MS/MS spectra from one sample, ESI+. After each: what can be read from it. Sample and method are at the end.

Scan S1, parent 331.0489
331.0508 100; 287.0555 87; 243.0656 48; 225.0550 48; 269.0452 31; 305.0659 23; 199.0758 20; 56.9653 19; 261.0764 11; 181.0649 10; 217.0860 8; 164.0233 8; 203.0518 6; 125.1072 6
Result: Likely calcium adduct ion: CaC15H15O6+. It comes off at 39 s.

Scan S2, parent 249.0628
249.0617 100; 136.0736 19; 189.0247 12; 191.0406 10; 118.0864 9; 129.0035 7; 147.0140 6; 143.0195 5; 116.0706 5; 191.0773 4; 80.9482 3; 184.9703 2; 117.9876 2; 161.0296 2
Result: Low-mass fragments fit 118.0864 C5H12NO2+, 116.0706 C5H10NO2+. Formula: undetermined. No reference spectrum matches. It comes off at 41 s.

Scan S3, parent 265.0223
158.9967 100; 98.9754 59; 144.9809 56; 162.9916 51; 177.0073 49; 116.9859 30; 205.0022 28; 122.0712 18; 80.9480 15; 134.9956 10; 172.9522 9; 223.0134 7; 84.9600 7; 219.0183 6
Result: Likely calcium adduct ion: CaC7H13O8+. It comes off at 44 s.

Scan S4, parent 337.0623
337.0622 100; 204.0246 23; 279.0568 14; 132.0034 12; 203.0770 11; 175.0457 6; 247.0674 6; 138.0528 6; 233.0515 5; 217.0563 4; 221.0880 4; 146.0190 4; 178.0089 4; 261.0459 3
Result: Ranked ion formulas (unconfirmed): C16H14N2NaO3S+, score 0.10. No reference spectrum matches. It comes off at 44 s.

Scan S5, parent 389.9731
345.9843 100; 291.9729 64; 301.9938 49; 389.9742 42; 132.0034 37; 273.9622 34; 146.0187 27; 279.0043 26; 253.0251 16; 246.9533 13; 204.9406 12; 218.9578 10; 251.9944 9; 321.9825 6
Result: Losses from the precursor: CO2 to 345.9843. Formula: undetermined. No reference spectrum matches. It comes off at 45 s.

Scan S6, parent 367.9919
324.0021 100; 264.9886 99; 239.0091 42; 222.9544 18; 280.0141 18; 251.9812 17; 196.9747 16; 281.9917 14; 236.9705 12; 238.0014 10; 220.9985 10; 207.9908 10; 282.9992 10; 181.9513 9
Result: Likely metal adduct ion. It comes off at 46 s.

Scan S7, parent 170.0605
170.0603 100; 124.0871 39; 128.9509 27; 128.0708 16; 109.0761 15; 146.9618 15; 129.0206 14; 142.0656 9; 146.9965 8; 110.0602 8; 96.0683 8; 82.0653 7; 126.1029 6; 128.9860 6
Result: Losses from the precursor: CO to 142.0656. The ion is C11H8NO+. This scan alone may not settle the call. It comes off at 47 s.

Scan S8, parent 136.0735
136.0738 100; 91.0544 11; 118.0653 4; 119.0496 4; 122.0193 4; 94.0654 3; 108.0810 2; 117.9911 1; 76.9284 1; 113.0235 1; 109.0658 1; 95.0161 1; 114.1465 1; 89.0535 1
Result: Low-mass fragments fit 94.0654 C6H8N+. Formula: undetermined. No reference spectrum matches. It comes off at 48 s.

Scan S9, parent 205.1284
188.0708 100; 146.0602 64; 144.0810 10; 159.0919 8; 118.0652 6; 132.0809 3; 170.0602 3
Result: Formula: undetermined. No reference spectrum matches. It comes off at 51 s.

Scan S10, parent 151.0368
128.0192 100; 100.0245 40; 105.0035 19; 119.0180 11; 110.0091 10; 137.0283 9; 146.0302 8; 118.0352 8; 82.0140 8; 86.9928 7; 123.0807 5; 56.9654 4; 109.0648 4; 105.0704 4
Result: Likely magnesium adduct ion: MgC8H8Na+. It comes off at 51 s.

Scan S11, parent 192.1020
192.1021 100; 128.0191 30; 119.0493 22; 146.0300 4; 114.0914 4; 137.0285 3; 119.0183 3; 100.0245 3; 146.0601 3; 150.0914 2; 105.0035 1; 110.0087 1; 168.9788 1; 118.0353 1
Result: The ion is C11H14NO2+. It comes off at 85 s.

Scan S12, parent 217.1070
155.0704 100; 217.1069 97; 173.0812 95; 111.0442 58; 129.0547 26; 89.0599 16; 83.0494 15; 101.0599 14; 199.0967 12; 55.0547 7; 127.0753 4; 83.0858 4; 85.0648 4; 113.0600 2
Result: Losses from the precursor: H2O to 199.0967. [M+H]+ of C10H16O5; best candidate, uncertain: Lactone G (AA-DEG), O=C1CCCCC(=O)OCCOCCO1. It comes off at 173 s.
Chance of each structure for C10H16O5 [M+H]+: 0.62 Lactone G (AA-DEG), O=C1CCCCC(=O)OCCOCCO1; 0.38 other

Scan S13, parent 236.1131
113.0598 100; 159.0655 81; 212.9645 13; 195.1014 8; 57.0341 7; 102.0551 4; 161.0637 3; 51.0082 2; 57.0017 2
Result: [M+NH4]+ of C9H14O6; best candidate, uncertain: triacetin, CC(=O)OCC(COC(C)=O)OC(C)=O. Class: Carboxylic acids and derivatives. It comes off at 192 s.
Chance of each structure for C9H14O6 [M+NH4]+: 0.63 triacetin, CC(=O)OCC(COC(C)=O)OC(C)=O; 0.10 1,1-diacetyloxypropan-2-yl acetate, CC(=O)OC(C)C(OC(C)=O)OC(C)=O; 0.03 3,3-diacetyloxypropyl acetate, CC(=O)OCCC(OC(C)=O)OC(C)=O; 0.24 other

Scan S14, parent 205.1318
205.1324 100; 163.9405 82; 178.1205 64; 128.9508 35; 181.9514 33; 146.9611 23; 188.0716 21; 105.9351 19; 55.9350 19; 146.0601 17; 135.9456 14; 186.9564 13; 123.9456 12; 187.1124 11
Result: Losses from the precursor: HCN to 178.1205. The ion is C10H18N2NaO+. Another ion of the same compound would help confirm this. Much of the strong signal is not assigned to this ion. It comes off at 195 s.

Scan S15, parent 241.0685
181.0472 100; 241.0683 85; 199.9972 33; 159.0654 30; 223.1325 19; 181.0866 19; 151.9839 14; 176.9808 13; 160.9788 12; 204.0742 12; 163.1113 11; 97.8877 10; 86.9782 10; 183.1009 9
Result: Losses from the precursor: C2H4O2 to 181.0472. The ion is C9H14NaO6+. This scan alone may not settle the call. It comes off at 198 s.

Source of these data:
Organism or sample type: Mus musculus
MS platform: Q Exactive
Preparation in this study: Microflow LC on a Q Exactive.
Study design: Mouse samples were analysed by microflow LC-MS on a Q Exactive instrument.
Sample: method: microflow LC, Q Exactive
Data set: 07192021 samples QE data
Tags: mouse
